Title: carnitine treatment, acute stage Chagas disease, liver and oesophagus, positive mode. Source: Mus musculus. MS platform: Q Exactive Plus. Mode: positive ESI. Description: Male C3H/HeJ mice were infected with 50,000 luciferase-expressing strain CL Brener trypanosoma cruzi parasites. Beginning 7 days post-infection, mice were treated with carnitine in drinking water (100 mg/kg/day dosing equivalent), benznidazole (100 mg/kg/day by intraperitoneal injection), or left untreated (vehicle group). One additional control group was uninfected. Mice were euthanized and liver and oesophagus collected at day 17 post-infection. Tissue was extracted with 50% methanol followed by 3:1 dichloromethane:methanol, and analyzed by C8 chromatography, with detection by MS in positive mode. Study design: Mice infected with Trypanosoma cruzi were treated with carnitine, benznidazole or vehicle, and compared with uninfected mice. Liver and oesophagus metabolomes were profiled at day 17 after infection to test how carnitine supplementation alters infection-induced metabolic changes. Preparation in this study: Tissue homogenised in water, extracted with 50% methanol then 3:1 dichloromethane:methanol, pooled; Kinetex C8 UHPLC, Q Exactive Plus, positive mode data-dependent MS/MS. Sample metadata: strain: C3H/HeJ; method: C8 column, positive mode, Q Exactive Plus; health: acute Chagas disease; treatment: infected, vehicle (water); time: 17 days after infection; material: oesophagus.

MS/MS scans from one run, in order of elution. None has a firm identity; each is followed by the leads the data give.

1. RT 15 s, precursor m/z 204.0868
strong (>30%): 85.0288 [C4H5O2+ loss of C4H9NO3]
medium (5-30%): 60.0814 [C3H10N+ loss of C5H4O5] 145.0494 [C6H9O4+ loss of C2H5NO]
weak (<5%): 70.0657 86.0321 144.1017 146.9816
Which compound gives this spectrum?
Best ion formula, uncertain: C8H14NO5+. A better scan would help confirm this. Estimated probability 0.87.

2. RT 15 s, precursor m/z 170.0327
strong (>30%): 152.0218 [C4H7KN3O+ loss of H2O] 170.0324 [precursor]
medium (5-30%): 119.0301 124.0869 147.0251 151.0478 153.0257 154.0190
weak (<5%): 96.0681 96.8770
Annotation?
[M+K]+ of C4H9N3O2, probably Creatine, CN(CC(=O)O)C(=N)N. This ion alone may not settle the call. Estimated probability 0.76.

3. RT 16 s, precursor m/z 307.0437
strong (>30%): 175.0015 [C5H4KN4O+ loss of C5H8O4] 307.0431 [precursor]
medium (5-30%): 104.1073 185.9597
weak (<5%): 71.0323 71.0356 169.9855
Best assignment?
[M+K]+ of C10H12N4O5, probably Inosine, O=c1nc[nH]c2c1ncn2C1OC(CO)C(O)C1O. This ion alone may not settle the call. Estimated probability 0.73.

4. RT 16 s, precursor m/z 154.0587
strong (>30%): 136.0480 [C4H7N3NaO+ loss of H2O]
medium (5-30%): 110.0714
weak (<5%): 74.0969 95.0607 137.0522 154.0586 [precursor]
What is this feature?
[M+Na]+ of C4H9N3O2, probably Creatine, CN(CC(=O)O)C(=N)N. This ion alone may not settle the call. Estimated probability 0.79.

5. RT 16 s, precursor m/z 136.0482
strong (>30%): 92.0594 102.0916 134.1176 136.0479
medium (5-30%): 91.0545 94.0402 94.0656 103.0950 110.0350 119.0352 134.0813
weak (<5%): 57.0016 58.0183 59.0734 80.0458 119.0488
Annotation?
Ion formula C4H7N3NaO+; adduct and structure open. This ion alone may not settle the call. Much of the strong signal is not assigned to this ion.

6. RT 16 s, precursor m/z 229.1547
strong (>30%): 229.1541 [precursor]
medium (5-30%): 60.0814 [C3H10N+ loss of C8H11NO3] 70.0657 [C4H8N+ loss of C7H13NO3] 142.0861 [C7H12NO2+ loss of C4H9NO]
weak (<5%): 58.0658 [C3H8N+ loss of C8H13NO3] 59.0737 71.0690 72.0814 84.0811 96.0811 98.0601 114.0550 [C5H8NO2+ loss of C6H13NO] 114.0914 [C6H12NO+ loss of C5H9NO2] 116.0707 124.0757 [C7H10NO+ loss of C4H11NO2] 126.0912 127.0322 143.0896 166.0013 168.9634 169.9856 170.0319 170.0807 [C8H12NO3+ loss of C3H9N] 184.0122 189.0173 207.0279
Best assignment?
Tentatively Tmap, CC(C(=O)N1CCCC1C(=O)[O-])[N+](C)(C)C (C11H21N2O3, [M]+). Estimated probability 0.69.
Possible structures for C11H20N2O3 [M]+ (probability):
  Tmap, CC(C(=O)N1CCCC1C(=O)[O-])[N+](C)(C)C 0.69
  something else 0.31

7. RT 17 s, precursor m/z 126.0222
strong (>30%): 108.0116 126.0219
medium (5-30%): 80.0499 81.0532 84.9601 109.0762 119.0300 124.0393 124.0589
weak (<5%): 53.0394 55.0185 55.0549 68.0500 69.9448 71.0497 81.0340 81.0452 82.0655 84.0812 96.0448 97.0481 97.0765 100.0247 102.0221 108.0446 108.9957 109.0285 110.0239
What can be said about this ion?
Taurine, NCCS(=O)(=O)O; C2H7NO3S, [M+H]+. No standard was run.

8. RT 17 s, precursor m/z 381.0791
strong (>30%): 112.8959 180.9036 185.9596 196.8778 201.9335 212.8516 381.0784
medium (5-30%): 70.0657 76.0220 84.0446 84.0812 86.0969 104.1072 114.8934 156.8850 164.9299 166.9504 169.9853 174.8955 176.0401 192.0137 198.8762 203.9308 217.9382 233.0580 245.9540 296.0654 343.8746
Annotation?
Likely inorganic or metal-containing ion. Estimated probability 0.80.

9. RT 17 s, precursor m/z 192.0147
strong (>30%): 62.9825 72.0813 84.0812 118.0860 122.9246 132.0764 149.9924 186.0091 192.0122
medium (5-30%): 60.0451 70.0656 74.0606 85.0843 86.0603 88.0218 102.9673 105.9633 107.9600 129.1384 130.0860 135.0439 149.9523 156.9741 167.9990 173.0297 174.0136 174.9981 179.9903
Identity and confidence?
Formula: undetermined. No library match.

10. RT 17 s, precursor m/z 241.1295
strong (>30%): 104.1072 [C5H14NO+ loss of C5H3N3O2] 109.0762 [C6H9N2+ loss of C4H8N2O3] 170.0922 [C7H12N3O2+ (*NC(Cc1cncn1C)C(=O)O)] 241.1290 [precursor]
medium (5-30%): 58.0658 [C3H8N+ loss of C7H9N3O3] 95.0608 [C5H7N2+ (*Cc1cncn1C)] 96.0685 97.0766 [C5H9N2+ (*Cc1cncn1C)] 124.0870 [C6H10N3+ loss of C4H7NO3] 126.1026 [C6H12N3+ loss of C4H5NO3] 153.0657 [C7H9N2O2+ (*C(Cc1cncn1C)C(=O)O)] 184.0123 197.1396 [C9H17N4O+ loss of CO2] 224.1024 [C10H14N3O3+ loss of NH3]
weak (<5%): 60.0815 68.0500 70.0656 72.0813 [C4H10N+ loss of C6H7N3O3] 84.0812 [C5H10N+ loss of C5H7N3O3] 110.0795 112.8958 114.8932 120.9663 150.1024 [C8H12N3+ loss of C2H5NO3] 166.0011 168.1130 [C8H14N3O+ loss of C2H3NO2] 180.1132 [C9H14N3O+ loss of CH3NO2] 180.9037
What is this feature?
[M+H]+ of C10H16N4O3, probably Anserine, Cn1cncc1CC(NC(=O)CCN)C(=O)O. Class: Peptidomimetics. Estimated probability 0.84.
Possible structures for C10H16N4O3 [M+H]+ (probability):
  Anserine, Cn1cncc1CC(NC(=O)CCN)C(=O)O 0.84
  Balenine, Cn1cnc(CC(NC(=O)CCN)C(=O)O)c1 0.03
  something else 0.13

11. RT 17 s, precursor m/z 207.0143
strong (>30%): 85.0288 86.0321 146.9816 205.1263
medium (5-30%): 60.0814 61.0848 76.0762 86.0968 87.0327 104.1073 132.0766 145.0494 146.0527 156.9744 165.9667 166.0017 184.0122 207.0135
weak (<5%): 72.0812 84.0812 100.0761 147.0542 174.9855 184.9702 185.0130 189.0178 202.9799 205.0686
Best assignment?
Best ion formula, uncertain: C5H9KN2NaO3+. This ion alone may not settle the call.

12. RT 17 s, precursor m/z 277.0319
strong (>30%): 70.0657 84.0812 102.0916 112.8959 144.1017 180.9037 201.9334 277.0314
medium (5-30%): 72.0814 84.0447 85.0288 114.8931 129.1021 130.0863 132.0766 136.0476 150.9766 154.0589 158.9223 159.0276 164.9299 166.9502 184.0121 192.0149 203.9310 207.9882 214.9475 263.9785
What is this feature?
Fragments with one fitting formula: 85.0288 C4H5O2+, 84.0447 C4H6NO+, 72.0814 C4H10N+, 70.0657 C4H8N+. Often a marker: 84.0447 (glutamate or glutamine fragment), 70.0657 (proline immonium); isomers are possible. Formula: undetermined. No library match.

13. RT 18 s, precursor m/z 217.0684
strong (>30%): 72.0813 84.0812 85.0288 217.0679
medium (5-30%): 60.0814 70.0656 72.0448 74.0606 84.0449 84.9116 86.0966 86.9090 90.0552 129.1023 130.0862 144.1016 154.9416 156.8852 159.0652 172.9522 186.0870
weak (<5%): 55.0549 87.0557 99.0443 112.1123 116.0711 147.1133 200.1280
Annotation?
Fragments with one fitting formula: 84.0449 C4H6NO+, 74.0606 C3H8NO+, 72.0448 C3H6NO+, 70.0656 C4H8N+. Often a marker: 70.0656 (proline immonium); isomers are possible. Formula: undetermined. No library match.

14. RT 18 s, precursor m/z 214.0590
strong (>30%): 70.0657 [C4H8N+ loss of C2H5KN2O3] 72.0812 [C4H10N+ loss of C2H3KN2O3] 84.0812 [C5H10N+ loss of CH3KN2O3] 90.0553 [C3H8NO2+ loss of C3H5KN2O] 109.0762 [C6H9N2+ loss of H4KNO3] 110.0715 [C5H8N3+ loss of CH5KO3] 212.1026 214.0574 [precursor]
medium (5-30%): 84.9117 85.0766 [C4H9N2+ loss of C2H4KNO3] 94.9299 96.0685 110.0793 112.1120 116.0706 [C5H10NO2+ loss of CH3KN2O] 126.0218 129.1383 142.0343 142.9481 153.0658 156.0767 [C6H10N3O2+ loss of H3KO] 156.9745 168.1127 170.0291 170.0922 174.9854 187.0560 198.9962
Best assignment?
Tentatively Citrulline, NC(=O)NCCCC(N)C(=O)O (C6H13N3O3, [M+K]+). The call may need more than this one scan. Estimated probability 0.52.
Possible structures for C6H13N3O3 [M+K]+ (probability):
  Citrulline, NC(=O)NCCCC(N)C(=O)O 0.52
  something else 0.48

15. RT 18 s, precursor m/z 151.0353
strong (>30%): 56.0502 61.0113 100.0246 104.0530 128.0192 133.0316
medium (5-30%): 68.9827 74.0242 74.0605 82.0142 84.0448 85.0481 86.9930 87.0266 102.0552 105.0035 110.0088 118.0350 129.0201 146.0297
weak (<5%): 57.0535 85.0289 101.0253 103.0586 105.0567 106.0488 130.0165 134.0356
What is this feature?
Fragments with one fitting formula: 84.0448 C4H6NO+, 74.0242 C2H4NO2+. Formula: undetermined. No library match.

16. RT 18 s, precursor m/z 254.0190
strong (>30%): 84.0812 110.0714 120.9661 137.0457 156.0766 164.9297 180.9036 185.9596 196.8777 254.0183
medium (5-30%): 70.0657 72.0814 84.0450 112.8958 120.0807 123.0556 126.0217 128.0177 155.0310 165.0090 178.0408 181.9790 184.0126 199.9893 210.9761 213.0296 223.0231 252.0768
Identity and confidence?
Formula: undetermined. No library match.

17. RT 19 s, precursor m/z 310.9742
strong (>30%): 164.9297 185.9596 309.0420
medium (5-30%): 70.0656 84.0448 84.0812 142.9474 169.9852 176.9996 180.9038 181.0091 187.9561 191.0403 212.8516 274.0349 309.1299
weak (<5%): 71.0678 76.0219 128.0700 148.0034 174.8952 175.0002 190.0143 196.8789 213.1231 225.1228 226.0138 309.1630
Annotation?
Fragments with one fitting formula: 84.0812 C5H10N+, 84.0448 C4H6NO+, 70.0656 C4H8N+. Often a marker: 70.0656 (proline immonium); isomers are possible. Formula: undetermined. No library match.

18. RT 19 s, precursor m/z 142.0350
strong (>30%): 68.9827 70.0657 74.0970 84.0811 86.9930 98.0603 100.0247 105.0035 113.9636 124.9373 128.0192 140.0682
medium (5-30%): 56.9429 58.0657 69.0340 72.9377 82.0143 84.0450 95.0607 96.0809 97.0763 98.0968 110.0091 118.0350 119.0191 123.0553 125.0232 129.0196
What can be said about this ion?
Precursor loses CH4O to 110.0091, C2H2O to 100.0247, C2H4O2 to 82.0143. Formula: undetermined. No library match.

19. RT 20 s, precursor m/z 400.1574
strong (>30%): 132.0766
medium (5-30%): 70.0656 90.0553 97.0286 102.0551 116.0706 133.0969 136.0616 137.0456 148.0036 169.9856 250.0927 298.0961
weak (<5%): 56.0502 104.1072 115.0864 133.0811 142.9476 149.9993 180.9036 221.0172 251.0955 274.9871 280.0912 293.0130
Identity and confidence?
Fragments with one fitting formula: 133.0969 C5H13N2O2+, 116.0706 C5H10NO2+, 102.0551 C4H8NO2+, 97.0286 C5H5O2+, 90.0553 C3H8NO2+, 70.0656 C4H8N+. Formula: undetermined. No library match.
